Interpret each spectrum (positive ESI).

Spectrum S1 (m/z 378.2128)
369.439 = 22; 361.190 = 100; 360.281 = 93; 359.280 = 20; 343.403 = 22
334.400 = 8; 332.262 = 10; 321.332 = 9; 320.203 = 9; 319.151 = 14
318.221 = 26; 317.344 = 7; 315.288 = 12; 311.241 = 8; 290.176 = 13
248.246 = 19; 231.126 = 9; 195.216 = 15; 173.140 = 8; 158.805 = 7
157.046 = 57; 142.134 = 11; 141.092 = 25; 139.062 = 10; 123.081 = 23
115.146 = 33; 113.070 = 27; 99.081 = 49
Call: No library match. No confident formula. Low-mass fragments fit 123.081 C8H11O+, 99.081 C6H11O+. Eluted at 15.5 min.

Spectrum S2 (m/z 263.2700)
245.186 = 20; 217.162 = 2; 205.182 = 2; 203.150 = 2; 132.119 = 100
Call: Ion formula probably C14H35N2O2+. This scan alone may not settle the call. Some main peaks are unassigned, so the spectrum may be mixed. Eluted at 15.6 min.

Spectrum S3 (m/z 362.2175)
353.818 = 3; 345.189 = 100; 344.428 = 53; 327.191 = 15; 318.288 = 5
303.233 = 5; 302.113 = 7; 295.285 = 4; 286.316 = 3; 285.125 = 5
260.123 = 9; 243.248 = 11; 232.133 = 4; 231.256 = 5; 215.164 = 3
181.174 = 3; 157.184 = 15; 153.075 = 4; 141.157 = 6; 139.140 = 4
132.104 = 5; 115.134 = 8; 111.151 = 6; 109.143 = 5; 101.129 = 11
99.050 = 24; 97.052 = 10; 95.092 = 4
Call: The ion is C17H32NO7+. This scan alone may not settle the call. Eluted at 15.7 min.

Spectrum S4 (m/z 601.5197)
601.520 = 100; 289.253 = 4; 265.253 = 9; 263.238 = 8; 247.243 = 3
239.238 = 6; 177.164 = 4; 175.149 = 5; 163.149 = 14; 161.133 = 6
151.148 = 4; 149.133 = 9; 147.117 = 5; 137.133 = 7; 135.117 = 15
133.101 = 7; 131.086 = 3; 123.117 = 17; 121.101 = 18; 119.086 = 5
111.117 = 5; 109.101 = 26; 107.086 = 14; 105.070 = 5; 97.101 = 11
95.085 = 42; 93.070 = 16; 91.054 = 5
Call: Ion C39H69O4+, likely [M+H-H2O]+ of C39H70O5; structure open. Estimated probability 0.83. Eluted at 15.7 min.
Peaks:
601.520 = C39H69O4+ precursor
289.253 = C20H33O+
265.253 = C18H33O+
263.238 = C18H31O+
247.243 = C18H31+
239.238 = C16H31O+
177.164 = C13H21+
175.149 = C13H19+
163.149 = C12H19+
161.133 = C12H17+
151.148 = C11H19+
149.133 = C11H17+
147.117 = C11H15+
137.133 = C10H17+
135.117 = C10H15+
133.101 = C10H13+
131.086 = C10H11+
123.117 = C9H15+
121.101 = C9H13+
119.086 = C9H11+
111.117 = C8H15+
109.101 = C8H13+
107.086 = C8H11+
105.070 = C8H9+
97.101 = C7H13+
95.085 = C7H11+
93.070 = C7H9+
91.054 = C7H7+

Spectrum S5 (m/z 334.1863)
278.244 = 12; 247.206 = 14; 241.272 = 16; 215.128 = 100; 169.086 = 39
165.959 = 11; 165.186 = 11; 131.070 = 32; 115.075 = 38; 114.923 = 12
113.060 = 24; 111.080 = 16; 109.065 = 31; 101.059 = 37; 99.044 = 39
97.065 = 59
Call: Ion formula probably C15H28NO7+. The call may need more than this one scan. Estimated probability 0.82. Eluted at 15.7 min.
Peaks:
215.128 = C11H19O4+
169.086 = C9H13O3+
131.070 = C6H11O3+
115.075 = C6H11O2+
113.060 = C6H9O2+
111.080 = C7H11O+
109.065 = C7H9O+
101.059 = C5H9O2+
99.044 = C5H7O2+
97.065 = C6H9O+

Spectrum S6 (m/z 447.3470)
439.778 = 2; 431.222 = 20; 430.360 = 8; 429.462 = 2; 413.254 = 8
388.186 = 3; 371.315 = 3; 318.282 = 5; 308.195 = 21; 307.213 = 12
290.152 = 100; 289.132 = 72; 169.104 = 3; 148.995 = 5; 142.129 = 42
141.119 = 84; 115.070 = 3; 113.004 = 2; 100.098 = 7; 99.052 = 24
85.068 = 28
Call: Ion formula probably C28H47O4+. Some main peaks are unassigned, so the spectrum may be mixed. Eluted at 15.7 min.

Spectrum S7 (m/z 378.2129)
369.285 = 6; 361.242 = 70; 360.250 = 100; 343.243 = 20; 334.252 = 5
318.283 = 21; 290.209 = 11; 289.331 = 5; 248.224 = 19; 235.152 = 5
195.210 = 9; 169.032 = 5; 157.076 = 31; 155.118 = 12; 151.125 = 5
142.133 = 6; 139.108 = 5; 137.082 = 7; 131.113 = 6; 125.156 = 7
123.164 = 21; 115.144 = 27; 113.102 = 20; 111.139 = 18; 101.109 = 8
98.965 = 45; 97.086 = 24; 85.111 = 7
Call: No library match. No confident formula. Low-mass fragments fit 157.076 C10H9N2+, 142.133 C7H16N3+. Eluted at 15.8 min.

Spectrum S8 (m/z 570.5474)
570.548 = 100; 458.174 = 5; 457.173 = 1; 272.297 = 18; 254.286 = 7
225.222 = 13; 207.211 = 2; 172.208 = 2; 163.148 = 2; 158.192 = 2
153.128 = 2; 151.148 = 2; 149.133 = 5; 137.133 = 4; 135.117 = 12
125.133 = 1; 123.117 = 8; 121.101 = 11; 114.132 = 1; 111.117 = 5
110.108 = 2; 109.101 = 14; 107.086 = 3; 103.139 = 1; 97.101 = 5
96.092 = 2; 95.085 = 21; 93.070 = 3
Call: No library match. No confident formula. Low-mass fragments fit 163.148 C12H19+, 153.128 C10H17O+, 151.148 C11H19+, 149.133 C11H17+, 137.133 C10H17+, 135.117 C10H15+, 125.133 C9H17+, 123.117 C9H15+, 121.101 C9H13+, 111.117 C8H15+, 109.101 C8H13+, 107.086 C8H11+, 97.101 C7H13+, 95.085 C7H11+, 93.070 C7H9+. Eluted at 15.8 min.

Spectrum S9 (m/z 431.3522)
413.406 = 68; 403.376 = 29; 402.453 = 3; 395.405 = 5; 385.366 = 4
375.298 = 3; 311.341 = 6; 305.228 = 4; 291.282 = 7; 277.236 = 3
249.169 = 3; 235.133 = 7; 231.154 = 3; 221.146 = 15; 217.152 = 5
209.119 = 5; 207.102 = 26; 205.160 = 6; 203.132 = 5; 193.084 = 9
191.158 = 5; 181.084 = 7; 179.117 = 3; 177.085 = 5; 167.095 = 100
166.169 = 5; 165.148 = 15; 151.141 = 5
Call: The ion is C28H47O3+. This scan alone may not settle the call. Some main peaks are unassigned, so the spectrum may be mixed. Eluted at 15.9 min.

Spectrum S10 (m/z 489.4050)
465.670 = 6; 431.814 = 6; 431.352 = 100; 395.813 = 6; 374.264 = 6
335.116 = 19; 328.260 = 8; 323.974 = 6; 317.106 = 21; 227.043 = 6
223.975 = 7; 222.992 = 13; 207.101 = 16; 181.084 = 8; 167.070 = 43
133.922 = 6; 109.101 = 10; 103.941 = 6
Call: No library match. Ranked ion formulas (unconfirmed): C30H53N2O3+ (37% of fragment height). Low-mass fragments fit 109.101 C8H13+. Eluted at 15.9 min.

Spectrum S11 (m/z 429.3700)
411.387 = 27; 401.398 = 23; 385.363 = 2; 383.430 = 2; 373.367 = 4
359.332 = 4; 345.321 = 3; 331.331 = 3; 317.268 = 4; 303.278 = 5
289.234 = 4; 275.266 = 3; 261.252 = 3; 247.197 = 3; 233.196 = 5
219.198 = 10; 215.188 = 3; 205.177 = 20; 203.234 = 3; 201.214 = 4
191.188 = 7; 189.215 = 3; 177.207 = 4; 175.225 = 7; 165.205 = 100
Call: Ion formula probably C29H49O2+. This scan alone may not settle the call. Some main peaks are unassigned, so the spectrum may be mixed. Eluted at 15.9 min.

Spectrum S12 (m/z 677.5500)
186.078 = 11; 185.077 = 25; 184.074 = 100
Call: Likely inorganic or metal-containing ion. This scan alone may not settle the call. Estimated probability 0.78. Eluted at 15.9 min.

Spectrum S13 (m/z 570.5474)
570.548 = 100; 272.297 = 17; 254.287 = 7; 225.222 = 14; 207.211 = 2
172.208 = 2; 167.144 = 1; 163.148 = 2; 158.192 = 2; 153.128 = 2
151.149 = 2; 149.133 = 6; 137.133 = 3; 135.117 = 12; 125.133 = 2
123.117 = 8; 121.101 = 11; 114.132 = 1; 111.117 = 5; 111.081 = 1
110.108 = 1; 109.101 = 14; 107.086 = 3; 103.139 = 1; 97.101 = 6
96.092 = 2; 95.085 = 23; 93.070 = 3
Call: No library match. No confident formula. Low-mass fragments fit 163.148 C12H19+, 153.128 C10H17O+, 151.149 C11H19+, 149.133 C11H17+, 137.133 C10H17+, 135.117 C10H15+, 125.133 C9H17+, 123.117 C9H15+, 121.101 C9H13+, 111.117 C8H15+, 109.101 C8H13+, 107.086 C8H11+, 97.101 C7H13+, 95.085 C7H11+, 93.070 C7H9+. Eluted at 16.0 min.

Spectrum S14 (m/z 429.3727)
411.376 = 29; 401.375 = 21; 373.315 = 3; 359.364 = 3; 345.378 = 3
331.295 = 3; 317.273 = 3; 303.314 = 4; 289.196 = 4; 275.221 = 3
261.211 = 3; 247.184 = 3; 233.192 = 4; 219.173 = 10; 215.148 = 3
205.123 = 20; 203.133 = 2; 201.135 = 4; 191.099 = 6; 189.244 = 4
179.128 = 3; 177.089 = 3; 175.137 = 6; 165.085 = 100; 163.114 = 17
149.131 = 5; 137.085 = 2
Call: The ion is C29H49O2+. This scan alone may not settle the call. Some main peaks are unassigned, so the spectrum may be mixed. Eluted at 16.1 min.

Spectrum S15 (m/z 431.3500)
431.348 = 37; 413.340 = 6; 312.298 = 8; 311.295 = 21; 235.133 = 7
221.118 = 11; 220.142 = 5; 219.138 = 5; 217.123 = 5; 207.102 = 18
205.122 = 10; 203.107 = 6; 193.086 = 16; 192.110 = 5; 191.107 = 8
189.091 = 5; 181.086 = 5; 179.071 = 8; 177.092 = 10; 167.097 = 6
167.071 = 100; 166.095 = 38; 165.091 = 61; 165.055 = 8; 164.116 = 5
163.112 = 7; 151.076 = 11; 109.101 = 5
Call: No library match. Ranked ion formulas (unconfirmed): C23H47N2O5+ (93% of fragment height). Low-mass fragments fit 163.112 C11H15O+. Eluted at 16.1 min.

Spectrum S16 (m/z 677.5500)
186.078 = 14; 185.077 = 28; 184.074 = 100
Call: Likely inorganic or metal-containing ion. This scan alone may not settle the call. Estimated probability 0.78. Eluted at 16.1 min.

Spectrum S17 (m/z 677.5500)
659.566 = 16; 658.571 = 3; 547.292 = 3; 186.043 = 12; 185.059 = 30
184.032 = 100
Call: Ion formula probably C37H76N2O6P+. What was isolated is the M+2 isotope of that ion. Estimated probability 0.68. Eluted at 16.1 min.

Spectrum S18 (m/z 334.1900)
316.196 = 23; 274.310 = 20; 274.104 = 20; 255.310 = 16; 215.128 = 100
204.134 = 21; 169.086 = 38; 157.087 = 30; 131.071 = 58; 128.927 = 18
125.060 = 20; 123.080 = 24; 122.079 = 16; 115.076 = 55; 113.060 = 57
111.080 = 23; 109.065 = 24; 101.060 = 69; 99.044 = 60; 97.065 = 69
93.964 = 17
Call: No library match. No confident formula. Low-mass fragments fit 131.071 C6H11O3+, 125.060 C7H9O2+, 115.076 C6H11O2+, 113.060 C6H9O2+, 109.065 C7H9O+. Eluted at 16.2 min.

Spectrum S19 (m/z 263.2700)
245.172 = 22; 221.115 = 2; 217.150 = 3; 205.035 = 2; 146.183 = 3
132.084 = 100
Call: Ion formula probably C14H35N2O2+. This scan alone may not settle the call. Some main peaks are unassigned, so the spectrum may be mixed. Eluted at 16.3 min.

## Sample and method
Source: Homo sapiens
Acquired on: LTQ Velos ETD
Study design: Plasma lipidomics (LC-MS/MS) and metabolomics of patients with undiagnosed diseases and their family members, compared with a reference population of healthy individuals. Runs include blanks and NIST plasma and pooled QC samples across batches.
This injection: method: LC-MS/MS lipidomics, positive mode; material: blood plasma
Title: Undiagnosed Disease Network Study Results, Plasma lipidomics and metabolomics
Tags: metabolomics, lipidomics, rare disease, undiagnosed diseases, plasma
